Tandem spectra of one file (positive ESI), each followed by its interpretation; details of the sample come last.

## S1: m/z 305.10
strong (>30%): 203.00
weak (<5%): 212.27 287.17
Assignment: Tentative composition C16H17O6+. This spectrum alone may not be enough to confirm it. The spectrum may be mixed. It comes off at 72.2 min. Collision energy 35.

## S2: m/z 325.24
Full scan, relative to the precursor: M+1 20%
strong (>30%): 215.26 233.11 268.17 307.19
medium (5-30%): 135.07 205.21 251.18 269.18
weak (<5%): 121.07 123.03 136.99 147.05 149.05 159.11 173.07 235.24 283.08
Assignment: Tentative composition C19H33O4+. This spectrum alone may not be enough to confirm it. It comes off at 73.1 min. Collision energy 35.

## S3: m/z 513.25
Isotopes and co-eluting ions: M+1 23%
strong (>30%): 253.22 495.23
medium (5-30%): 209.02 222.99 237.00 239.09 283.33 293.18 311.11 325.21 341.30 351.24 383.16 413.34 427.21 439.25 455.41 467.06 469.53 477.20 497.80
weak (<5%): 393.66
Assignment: Tentative composition C21H38N4NaO9+. This spectrum alone may not be enough to confirm it. It comes off at 73.6 min. Collision energy 35.

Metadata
Listed for the study as a whole: Petroselinum crispum, blank sample
Acquired on: LTQ-FT (Thermo Fisher Scientific)
Sample: tissue: shoot; organism: Petroselinum crispum; cultivar: Paramount; treatment: greenhouse grown, 15N labeled
Data set: LC-MS analysis of parsley
